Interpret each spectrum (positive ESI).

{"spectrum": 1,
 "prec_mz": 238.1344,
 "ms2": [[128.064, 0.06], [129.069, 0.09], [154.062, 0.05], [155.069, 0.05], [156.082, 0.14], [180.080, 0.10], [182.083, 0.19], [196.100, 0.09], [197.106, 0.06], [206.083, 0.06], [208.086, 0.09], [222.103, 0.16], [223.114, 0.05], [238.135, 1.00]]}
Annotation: Best ion formula, uncertain: C15H16N3+. (p = 0.84). tR 1.0 min.
Assigned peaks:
238.135 C15H16N3+ (precursor)
222.103 C14H12N3+
208.086 C13H10N3+
180.080 C13H10N+
156.082 C11H10N+
129.069 C10H9+

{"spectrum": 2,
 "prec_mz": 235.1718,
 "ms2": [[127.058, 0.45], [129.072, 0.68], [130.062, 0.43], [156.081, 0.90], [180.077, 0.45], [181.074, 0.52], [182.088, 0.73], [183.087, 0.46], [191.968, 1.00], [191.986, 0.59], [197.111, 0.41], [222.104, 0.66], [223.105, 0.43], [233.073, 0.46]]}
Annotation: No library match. Formula: undetermined. tR 1.4 min.

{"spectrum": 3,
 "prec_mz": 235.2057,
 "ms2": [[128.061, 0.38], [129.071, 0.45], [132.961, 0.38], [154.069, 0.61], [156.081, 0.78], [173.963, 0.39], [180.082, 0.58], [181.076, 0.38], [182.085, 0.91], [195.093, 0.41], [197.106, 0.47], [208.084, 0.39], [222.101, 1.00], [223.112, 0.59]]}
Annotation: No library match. Formula: undetermined. tR 1.5 min.

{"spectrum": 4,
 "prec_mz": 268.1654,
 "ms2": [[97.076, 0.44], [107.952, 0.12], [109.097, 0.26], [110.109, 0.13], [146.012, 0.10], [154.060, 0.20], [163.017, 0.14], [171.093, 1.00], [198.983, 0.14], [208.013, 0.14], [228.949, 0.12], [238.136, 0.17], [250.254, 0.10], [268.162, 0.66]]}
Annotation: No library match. Formula candidates: C13H22N3O3+ (39% of fragment height). Fragments with one fitting formula: 97.076 C5H9N2+. tR 1.8 min.

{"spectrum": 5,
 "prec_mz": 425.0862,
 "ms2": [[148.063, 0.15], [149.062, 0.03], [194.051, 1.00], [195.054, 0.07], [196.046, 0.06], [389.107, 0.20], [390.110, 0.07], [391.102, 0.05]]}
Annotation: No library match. Formula candidates: C11H23N4NaO8PS+ (81% of fragment height). tR 3.1 min.

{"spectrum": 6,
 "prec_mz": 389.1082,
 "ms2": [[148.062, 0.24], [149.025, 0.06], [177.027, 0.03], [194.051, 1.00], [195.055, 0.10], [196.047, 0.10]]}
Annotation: Tentatively c1nc(NCCSSCCNc2ncnc3nc[nH]c23)c2[nH]cnc2n1 (C14H16N10S2, [M+H]+). (p = 0.52). tR 3.1 min.
Assigned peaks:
194.051 C7H8N5S+
148.062 C6H6N5+

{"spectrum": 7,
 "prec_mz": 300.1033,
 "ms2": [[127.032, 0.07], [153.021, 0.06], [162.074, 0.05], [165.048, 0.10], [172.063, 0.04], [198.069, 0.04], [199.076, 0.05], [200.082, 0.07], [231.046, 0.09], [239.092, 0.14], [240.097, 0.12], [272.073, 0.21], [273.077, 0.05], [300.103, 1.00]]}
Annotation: Best ion formula, uncertain: C13H14N7S+. (p = 0.59). tR 3.4 min.
Assigned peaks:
300.103 C13H14N7S+ (precursor)
272.073 C11H10N7S+
231.046 C9H7N6S+
172.063 C8H6N5+
165.048 C8H9N2S+
127.032 C5H7N2S+
Ranked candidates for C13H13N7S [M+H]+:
0.20 Cn1cncc1C1=CN(c2ncnc3nc[nH]c23)CCS1
0.13 Cn1cc(C2=CN(c3ncnc4nc[nH]c34)CCS2)cn1
0.06 Cn1nccc1C1=CN(c2ncnc3nc[nH]c23)CCS1
0.61 other

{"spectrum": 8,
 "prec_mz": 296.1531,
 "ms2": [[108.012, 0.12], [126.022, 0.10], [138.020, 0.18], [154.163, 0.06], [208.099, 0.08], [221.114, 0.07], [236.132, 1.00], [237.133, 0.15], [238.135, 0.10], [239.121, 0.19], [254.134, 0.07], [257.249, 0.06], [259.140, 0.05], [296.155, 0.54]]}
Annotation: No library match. Formula candidates: C12H26NO5S+ (44% of fragment height). Mass differences fit C2H4O2 to 236.132. tR 4.5 min.

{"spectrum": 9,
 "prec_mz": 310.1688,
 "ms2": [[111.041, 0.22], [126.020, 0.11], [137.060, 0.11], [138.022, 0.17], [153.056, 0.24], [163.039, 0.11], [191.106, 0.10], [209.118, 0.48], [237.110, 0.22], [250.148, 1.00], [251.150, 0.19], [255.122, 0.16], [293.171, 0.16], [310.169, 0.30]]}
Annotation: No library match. Formula candidates: C13H28NO5S+ (66% of fragment height). Mass differences fit C2H4O2 to 250.148. tR 5.0 min.

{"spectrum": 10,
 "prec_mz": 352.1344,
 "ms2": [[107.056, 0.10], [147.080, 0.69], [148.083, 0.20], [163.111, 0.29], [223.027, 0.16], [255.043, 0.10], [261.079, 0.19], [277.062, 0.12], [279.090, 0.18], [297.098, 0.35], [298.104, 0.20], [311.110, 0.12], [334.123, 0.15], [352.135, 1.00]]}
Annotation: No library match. Formula candidates: C21H19FNO3+ (67% of fragment height); C18H20F2NO4+ (66% of fragment height). Mass differences fit 3 H2O to 298.104. tR 5.8 min.

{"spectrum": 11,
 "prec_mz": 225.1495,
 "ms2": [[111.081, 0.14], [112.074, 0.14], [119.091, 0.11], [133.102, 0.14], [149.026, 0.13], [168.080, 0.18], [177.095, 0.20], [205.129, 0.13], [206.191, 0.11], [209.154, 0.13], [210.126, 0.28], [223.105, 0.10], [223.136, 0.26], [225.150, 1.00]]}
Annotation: Best ion formula, uncertain: C13H21O3+. tR 5.9 min.

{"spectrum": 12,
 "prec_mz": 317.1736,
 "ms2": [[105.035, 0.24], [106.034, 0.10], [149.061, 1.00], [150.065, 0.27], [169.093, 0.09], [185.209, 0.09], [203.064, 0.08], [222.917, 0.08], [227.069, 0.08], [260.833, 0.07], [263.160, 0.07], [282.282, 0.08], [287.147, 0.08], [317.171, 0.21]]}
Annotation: Best ion formula, uncertain: C17H26NaO4+. This ion alone may not settle the call. (p = 0.69). tR 6.8 min.
Assigned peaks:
317.171 C17H26NaO4+ (precursor)
149.061 C9H9O2+

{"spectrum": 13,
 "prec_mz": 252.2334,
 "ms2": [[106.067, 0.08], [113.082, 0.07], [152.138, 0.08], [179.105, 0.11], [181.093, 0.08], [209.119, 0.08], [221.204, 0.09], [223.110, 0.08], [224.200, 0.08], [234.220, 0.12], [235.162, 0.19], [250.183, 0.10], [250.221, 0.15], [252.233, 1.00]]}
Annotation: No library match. Formula: undetermined. tR 7.0 min.

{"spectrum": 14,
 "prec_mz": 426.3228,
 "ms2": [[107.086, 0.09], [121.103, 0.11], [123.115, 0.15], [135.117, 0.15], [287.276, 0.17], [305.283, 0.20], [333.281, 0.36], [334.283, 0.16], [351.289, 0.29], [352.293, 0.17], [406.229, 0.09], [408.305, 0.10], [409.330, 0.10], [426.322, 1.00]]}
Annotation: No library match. Formula: undetermined. Fragments with one fitting formula: 135.117 C10H15+, 121.103 C9H13+, 107.086 C8H11+. tR 7.4 min.

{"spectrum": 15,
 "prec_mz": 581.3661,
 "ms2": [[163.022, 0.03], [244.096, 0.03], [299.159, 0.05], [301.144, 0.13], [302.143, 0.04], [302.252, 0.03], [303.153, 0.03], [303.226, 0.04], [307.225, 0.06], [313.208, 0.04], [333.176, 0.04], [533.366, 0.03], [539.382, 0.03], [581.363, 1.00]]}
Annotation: Best ion formula, uncertain: C30H54NaO9+. This ion alone may not settle the call. tR 7.6 min.

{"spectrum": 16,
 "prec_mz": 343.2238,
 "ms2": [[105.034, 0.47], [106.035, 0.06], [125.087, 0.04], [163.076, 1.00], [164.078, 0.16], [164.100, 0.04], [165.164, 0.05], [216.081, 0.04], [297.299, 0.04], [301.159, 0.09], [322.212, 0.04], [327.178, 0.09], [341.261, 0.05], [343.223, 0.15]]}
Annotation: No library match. Formula candidates: C17H31N2O5+ (43% of fragment height). Fragments with one fitting formula: 165.164 C12H21+. tR 7.8 min.

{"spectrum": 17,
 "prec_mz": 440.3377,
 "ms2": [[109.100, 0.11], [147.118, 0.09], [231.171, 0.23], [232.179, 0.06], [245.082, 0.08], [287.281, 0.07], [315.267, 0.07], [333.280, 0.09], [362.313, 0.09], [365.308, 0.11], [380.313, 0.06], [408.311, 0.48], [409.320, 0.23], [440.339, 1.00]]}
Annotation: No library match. Formula: undetermined. Mass differences fit CH4O to 408.311, C2H5NO2 to 365.308. Fragments with one fitting formula: 147.118 C11H15+. tR 7.9 min.

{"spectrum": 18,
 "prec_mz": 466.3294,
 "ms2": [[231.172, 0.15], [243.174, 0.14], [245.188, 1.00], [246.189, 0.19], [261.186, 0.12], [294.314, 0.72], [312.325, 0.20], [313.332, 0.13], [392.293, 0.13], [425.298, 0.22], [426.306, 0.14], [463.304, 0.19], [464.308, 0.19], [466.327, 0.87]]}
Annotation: Composition C23H49NO6P+; not identified further. A better scan would help confirm this. (p = 0.94). tR 8.3 min.
Assigned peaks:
466.327 C23H49NO6P+ (precursor)
392.293 C20H43NO4P+
312.325 C20H42NO+
294.314 C20H40N+
245.188 C17H25O+
243.174 C17H23O+

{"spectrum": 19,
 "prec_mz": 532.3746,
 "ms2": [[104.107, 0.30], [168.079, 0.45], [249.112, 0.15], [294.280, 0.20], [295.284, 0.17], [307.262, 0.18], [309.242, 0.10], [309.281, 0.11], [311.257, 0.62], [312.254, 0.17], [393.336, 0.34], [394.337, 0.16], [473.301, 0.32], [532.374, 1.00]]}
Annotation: Best ion formula, uncertain: C26H56NNaO6P+. This ion alone may not settle the call. (p = 0.82). tR 8.6 min.
Assigned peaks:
532.374 C26H56NNaO6P+ (precursor)
473.301 C23H47NaO6P+
312.254 C18H34NO3+
309.281 C20H37O2+
309.242 C17H34NaO3+
307.262 C18H36NaO2+
294.280 C19H36NO+
104.107 C5H14NO+

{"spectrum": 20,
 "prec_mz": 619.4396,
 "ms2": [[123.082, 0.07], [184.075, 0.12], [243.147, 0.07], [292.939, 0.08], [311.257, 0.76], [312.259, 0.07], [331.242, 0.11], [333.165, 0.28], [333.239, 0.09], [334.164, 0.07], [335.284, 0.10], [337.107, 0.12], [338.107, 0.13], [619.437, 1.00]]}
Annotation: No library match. Formula: undetermined. Fragments with one fitting formula: 123.082 C8H11O+. tR 8.6 min.

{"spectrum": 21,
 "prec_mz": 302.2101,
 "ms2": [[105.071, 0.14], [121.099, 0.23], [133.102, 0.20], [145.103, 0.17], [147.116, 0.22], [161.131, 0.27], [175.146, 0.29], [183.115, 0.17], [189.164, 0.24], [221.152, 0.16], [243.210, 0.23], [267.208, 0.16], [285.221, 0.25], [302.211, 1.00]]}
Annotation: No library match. Formula: undetermined. Fragments with one fitting formula: 133.102 C10H13+, 105.071 C8H9+. tR 8.7 min.

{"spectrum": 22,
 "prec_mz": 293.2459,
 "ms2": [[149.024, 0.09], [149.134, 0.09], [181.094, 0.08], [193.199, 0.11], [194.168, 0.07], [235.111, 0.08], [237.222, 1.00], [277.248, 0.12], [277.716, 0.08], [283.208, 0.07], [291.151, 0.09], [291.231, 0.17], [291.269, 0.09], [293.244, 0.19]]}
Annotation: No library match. Formula candidates: C19H33O2+ (42% of fragment height). tR 9.0 min.

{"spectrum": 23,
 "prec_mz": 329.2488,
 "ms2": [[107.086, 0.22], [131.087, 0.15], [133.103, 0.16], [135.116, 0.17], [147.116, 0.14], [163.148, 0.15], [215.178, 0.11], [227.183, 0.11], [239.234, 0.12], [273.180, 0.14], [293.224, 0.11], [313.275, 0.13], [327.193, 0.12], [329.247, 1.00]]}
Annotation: Best ion formula, uncertain: C22H33O2+. tR 9.0 min.

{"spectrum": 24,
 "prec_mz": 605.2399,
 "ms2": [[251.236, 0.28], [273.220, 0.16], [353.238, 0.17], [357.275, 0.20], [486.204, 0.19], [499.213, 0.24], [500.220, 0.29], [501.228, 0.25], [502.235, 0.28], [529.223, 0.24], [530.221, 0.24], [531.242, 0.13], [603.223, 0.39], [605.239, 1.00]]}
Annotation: Best ion formula, uncertain: C35H33N4O6+. tR 9.3 min.

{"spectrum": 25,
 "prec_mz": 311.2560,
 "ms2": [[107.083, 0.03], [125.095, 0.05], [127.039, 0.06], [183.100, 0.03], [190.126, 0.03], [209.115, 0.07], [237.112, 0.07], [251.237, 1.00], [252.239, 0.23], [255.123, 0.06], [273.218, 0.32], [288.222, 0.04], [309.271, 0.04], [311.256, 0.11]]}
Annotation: Best ion formula, uncertain: C19H35O3+. A better scan would help confirm this. (p = 0.68). tR 9.3 min.
Assigned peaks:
311.256 C19H35O3+ (precursor)
251.237 C17H31O+
127.039 C6H7O3+
125.095 C8H13O+

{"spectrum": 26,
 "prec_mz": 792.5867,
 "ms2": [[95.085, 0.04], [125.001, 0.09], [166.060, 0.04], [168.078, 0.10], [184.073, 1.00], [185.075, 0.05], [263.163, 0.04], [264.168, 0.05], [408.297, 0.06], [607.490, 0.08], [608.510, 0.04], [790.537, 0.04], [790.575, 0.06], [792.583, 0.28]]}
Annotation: Probably PC O-38:6, C46H82NO7P, as [M+H]+. (p = 0.75). tR 9.7 min.
Assigned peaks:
792.583 C46H83NO7P+ (precursor)
263.163 C16H23O3+
184.073 C5H15NO4P+
168.078 C5H15NO3P+
125.001 C2H6O4P+
95.085 C7H11+

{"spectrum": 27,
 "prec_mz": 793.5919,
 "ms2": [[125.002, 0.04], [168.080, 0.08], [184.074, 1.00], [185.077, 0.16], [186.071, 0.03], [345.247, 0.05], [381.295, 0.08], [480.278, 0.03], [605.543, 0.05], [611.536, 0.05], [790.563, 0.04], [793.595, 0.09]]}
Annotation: A weak lead: PC O-38:6, C46H82NO7P, [M+H]+. What was isolated is the M+1 isotope of that ion. (p = 0.67). tR 9.9 min.

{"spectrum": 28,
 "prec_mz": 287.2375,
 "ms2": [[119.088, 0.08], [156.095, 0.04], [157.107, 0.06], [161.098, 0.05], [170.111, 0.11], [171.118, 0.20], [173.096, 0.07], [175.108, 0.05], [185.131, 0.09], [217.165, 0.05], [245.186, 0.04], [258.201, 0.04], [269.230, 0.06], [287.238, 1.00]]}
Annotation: Composition C20H31O+; not identified further. tR 10.0 min.

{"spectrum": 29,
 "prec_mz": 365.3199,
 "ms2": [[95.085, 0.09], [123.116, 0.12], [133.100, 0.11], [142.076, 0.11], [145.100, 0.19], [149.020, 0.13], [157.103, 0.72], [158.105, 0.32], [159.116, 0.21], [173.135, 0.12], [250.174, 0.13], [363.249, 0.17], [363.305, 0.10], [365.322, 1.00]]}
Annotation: Best ion formula, uncertain: C27H41+. tR 10.1 min.

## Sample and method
Sample origin: Tunicata
Acquired on: Bruker Maxis qTOF
Preparation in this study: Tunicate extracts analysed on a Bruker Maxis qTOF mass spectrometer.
Sample: material: tunicate extract; setting: South Africa marine collection; method: Bruker Maxis qTOF
Dataset: South African Tunicate Collection
